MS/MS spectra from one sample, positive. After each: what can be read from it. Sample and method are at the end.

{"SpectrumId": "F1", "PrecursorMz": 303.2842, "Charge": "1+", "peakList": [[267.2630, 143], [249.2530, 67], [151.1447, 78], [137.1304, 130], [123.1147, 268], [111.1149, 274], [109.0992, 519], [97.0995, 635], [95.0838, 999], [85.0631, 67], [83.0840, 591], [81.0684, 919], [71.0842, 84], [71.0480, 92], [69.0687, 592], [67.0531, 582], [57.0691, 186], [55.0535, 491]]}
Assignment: Neutral losses: 2 H2O to 267.2630. Fragments with one fitting formula: 69.0687 C5H9+, 57.0691 C4H9+, 55.0535 C4H7+. Formula: undetermined. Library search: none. Eluted at 403 s.

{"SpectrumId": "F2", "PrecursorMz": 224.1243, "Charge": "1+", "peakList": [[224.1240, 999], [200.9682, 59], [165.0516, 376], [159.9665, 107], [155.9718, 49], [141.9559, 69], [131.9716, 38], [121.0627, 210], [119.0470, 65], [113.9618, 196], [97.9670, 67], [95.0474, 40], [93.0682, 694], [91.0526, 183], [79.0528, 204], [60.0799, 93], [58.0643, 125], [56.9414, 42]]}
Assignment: Neutral losses: C3H9N to 165.0516. Fragments with one fitting formula: 60.0799 C3H10N+, 58.0643 C3H8N+. Formula: undetermined. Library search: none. Eluted at 403 s.

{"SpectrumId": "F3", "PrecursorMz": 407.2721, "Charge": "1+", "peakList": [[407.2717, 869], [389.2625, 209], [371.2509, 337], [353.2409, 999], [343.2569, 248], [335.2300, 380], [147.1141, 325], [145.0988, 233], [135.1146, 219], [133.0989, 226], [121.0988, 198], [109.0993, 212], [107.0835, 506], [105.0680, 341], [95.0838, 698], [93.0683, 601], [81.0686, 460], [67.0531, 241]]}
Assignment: Neutral losses: H2O to 389.2625, 2 H2O to 371.2509, 3 H2O to 353.2409, CH2O2 + H2O to 343.2569. Formula: undetermined. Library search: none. Eluted at 365 s.

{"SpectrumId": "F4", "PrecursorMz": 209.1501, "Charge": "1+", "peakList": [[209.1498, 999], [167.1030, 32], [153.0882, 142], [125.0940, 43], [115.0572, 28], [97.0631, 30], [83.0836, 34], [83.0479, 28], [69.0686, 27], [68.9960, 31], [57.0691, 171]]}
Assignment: Neutral losses: C3H6 to 167.1030, C4H8 to 153.0882. Fragments with one fitting formula: 57.0691 C4H9+. Formula: undetermined. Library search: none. Eluted at 370 s.

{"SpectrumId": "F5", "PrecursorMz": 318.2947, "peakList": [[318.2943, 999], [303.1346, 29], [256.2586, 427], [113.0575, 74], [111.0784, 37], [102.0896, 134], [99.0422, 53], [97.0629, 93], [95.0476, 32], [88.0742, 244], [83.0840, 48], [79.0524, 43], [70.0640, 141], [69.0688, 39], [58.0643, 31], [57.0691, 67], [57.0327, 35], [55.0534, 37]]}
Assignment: Fragments with one fitting formula: 70.0640 C4H8N+, 69.0688 C5H9+, 58.0643 C3H8N+, 57.0691 C4H9+, 57.0327 C3H5O+, 55.0534 C4H7+. Formula: undetermined. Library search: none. Eluted at 366 s.

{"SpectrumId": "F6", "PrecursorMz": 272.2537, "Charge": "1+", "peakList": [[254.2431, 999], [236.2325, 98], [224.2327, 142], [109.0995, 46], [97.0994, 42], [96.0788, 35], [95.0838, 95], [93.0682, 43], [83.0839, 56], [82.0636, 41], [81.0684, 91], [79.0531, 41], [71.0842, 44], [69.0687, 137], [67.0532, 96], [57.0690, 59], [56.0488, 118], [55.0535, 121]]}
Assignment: Neutral losses: H2O to 254.2431. Fragments with one fitting formula: 69.0687 C5H9+, 57.0690 C4H9+, 56.0488 C3H6N+, 55.0535 C4H7+. Formula: undetermined. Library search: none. Eluted at 378 s.

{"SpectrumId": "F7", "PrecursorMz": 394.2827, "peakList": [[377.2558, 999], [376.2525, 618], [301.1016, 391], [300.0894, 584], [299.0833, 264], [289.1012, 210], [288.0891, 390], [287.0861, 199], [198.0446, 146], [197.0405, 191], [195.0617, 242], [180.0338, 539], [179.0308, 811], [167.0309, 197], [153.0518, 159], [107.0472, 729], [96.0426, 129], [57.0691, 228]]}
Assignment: Neutral losses: NH3 to 377.2558. Fragments with one fitting formula: 57.0691 C4H9+. Formula: undetermined. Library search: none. Eluted at 395 s.

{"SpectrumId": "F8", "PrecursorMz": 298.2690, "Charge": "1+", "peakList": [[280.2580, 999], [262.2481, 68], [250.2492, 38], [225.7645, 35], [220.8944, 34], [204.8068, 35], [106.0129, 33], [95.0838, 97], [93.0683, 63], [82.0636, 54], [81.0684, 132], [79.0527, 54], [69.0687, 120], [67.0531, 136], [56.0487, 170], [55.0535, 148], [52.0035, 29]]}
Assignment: Neutral losses: H2O to 280.2580. Fragments with one fitting formula: 69.0687 C5H9+, 56.0487 C3H6N+, 55.0535 C4H7+. Formula: undetermined. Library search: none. Eluted at 385 s.

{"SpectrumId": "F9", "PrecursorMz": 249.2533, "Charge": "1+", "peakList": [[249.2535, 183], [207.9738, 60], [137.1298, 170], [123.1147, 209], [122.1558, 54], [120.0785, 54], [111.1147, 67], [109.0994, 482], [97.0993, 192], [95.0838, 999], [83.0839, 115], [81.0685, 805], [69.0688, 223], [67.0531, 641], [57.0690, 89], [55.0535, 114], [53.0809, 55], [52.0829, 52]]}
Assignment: Fragments with one fitting formula: 57.0690 C4H9+. Formula: undetermined. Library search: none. Eluted at 405 s.

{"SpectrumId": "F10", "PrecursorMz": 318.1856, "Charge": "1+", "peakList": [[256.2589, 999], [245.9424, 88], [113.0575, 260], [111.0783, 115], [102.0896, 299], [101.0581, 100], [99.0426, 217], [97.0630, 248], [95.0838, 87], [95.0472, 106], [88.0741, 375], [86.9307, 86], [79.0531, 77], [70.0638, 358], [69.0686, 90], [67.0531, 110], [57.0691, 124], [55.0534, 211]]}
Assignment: Fragments with one fitting formula: 57.0691 C4H9+, 55.0534 C4H7+. Formula: undetermined. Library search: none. Eluted at 364 s.

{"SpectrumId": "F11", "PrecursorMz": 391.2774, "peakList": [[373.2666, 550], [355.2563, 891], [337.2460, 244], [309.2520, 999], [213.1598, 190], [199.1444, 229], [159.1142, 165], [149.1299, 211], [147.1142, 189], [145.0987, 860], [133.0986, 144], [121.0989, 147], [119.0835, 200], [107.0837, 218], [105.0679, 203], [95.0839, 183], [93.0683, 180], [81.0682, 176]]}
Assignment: Neutral losses: H2O to 373.2666, 2 H2O to 355.2563, 3 H2O to 337.2460. Formula: undetermined. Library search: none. Eluted at 394 s.

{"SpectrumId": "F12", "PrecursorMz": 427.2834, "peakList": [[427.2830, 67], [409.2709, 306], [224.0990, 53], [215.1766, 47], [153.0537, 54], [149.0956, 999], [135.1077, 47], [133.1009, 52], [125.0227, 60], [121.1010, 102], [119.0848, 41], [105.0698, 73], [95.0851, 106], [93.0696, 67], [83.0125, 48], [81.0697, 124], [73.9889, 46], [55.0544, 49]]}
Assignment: Best ion formula, uncertain: C27H39O4+. This scan alone may not settle the call. Eluted at 438 s.
Peak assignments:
- 55.0544: C4H7+
- 81.0697: C6H9+
- 83.0125: C4H3O2+
- 93.0696: C7H9+
- 95.0851: C7H11+
- 105.0698: C8H9+
- 119.0848: C9H11+
- 121.1010: C9H13+
- 125.0227: C6H5O3+
- 133.1009: C10H13+
- 149.0956: C10H13O+
- 153.0537: C8H9O3+
- 409.2709: C27H37O3+ (H2O lost)
- 427.2830: precursor

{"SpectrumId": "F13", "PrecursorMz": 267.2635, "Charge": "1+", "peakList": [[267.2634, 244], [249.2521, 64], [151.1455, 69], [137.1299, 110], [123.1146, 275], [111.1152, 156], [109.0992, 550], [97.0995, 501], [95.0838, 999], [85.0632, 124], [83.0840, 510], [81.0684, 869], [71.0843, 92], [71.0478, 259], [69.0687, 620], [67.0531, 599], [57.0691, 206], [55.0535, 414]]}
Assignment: Fragments with one fitting formula: 57.0691 C4H9+, 55.0535 C4H7+. Formula: undetermined. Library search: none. Eluted at 404 s.

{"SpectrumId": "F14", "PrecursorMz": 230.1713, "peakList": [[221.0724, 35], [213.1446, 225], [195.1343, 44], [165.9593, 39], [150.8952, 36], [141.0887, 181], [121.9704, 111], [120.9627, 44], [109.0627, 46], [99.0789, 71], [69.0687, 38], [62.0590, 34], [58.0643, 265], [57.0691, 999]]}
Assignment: Neutral losses: NH3 to 213.1446. Formula: undetermined. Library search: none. Eluted at 380 s.

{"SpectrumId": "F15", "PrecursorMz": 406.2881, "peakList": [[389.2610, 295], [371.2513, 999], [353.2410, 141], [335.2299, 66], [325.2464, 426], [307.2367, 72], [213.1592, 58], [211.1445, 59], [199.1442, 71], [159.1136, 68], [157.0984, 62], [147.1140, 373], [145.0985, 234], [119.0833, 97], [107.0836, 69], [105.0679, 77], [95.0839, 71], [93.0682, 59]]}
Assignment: Neutral losses: NH3 to 389.2610, H2O + NH3 to 371.2513. Formula: undetermined. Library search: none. Eluted at 397 s.

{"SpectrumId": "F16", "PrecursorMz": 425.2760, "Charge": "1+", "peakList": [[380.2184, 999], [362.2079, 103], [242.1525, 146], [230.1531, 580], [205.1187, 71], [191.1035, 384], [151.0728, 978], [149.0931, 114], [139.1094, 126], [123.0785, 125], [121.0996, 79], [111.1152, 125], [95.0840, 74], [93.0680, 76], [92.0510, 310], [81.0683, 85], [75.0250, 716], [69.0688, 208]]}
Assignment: Neutral losses: C2H7N to 380.2184. Fragments with one fitting formula: 69.0688 C5H9+. Formula: undetermined. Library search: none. Eluted at 394 s.

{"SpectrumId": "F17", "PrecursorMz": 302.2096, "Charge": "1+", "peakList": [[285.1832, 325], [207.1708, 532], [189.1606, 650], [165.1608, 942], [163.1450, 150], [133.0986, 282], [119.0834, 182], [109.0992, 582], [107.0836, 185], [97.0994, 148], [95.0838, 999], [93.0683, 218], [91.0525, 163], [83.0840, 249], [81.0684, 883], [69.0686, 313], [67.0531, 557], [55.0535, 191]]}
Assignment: Neutral losses: NH3 to 285.1832. Fragments with one fitting formula: 55.0535 C4H7+. Formula: undetermined. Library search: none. Eluted at 369 s.

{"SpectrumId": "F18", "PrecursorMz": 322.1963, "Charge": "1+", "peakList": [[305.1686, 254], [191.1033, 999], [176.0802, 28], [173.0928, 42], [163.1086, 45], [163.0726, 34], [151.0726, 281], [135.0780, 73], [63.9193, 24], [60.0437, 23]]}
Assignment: Neutral losses: NH3 to 305.1686. Formula candidates: C13H28N3O6+ 0.29. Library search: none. Eluted at 380 s.

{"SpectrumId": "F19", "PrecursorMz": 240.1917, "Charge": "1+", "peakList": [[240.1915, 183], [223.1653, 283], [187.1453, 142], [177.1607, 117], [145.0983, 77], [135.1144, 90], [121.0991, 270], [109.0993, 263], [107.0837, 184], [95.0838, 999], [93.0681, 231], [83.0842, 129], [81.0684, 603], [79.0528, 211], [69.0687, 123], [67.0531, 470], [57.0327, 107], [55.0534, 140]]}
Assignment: Neutral losses: NH3 to 223.1653. Formula: undetermined. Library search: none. Eluted at 367 s.

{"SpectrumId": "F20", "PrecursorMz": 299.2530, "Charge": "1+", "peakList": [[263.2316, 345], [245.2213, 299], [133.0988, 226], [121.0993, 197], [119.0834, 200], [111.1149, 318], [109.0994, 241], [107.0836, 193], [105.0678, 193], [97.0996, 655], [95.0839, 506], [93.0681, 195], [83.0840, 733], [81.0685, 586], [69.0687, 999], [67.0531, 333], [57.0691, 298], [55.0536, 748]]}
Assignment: Neutral losses: 2 H2O to 263.2316, 3 H2O to 245.2213. Fragments with one fitting formula: 69.0687 C5H9+, 57.0691 C4H9+, 55.0536 C4H7+. Formula: undetermined. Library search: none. Eluted at 394 s.

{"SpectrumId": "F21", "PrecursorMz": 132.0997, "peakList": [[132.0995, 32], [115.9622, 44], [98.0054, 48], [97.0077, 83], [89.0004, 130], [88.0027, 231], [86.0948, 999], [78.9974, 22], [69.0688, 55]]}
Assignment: Neutral losses: CH2O2 to 86.0948. Fragments with one fitting formula: 69.0688 C5H9+. Formula: undetermined. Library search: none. Eluted at 389 s.

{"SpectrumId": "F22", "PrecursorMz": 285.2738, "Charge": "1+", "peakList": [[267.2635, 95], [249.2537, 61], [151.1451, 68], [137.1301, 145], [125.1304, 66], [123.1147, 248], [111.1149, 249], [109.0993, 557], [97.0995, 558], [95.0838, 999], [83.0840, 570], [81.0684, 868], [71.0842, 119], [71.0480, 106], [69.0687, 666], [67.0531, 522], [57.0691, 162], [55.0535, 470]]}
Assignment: Fragments with one fitting formula: 69.0687 C5H9+, 57.0691 C4H9+, 55.0535 C4H7+. Formula: undetermined. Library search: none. Eluted at 404 s.

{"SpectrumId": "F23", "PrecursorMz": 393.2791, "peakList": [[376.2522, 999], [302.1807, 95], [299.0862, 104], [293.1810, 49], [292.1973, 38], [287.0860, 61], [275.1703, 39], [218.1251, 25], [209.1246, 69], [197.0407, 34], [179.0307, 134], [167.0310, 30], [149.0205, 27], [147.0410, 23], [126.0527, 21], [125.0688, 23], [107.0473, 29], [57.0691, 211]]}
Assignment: Neutral losses: NH3 to 376.2522. Fragments with one fitting formula: 57.0691 C4H9+. Formula candidates: C19H41N2O4S+ 0.19. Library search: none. Eluted at 393 s.

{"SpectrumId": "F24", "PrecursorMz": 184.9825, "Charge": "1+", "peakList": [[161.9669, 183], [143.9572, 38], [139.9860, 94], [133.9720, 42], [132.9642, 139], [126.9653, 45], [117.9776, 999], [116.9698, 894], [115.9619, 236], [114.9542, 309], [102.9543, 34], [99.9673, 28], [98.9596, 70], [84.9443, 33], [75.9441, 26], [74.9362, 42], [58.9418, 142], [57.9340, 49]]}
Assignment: Likely inorganic or metal-containing ion. Eluted at 403 s.

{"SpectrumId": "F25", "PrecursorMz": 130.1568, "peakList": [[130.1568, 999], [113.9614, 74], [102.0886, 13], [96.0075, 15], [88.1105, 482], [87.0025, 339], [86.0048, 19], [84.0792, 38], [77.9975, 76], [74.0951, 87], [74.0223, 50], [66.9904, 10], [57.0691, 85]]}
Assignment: Neutral losses: C3H6 to 88.1105, C4H8 to 74.0951. Fragments with one fitting formula: 57.0691 C4H9+. Formula: undetermined. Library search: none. Eluted at 403 s.

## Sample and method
Species: Mus musculus
Instrument: Q Exactive
Dataset: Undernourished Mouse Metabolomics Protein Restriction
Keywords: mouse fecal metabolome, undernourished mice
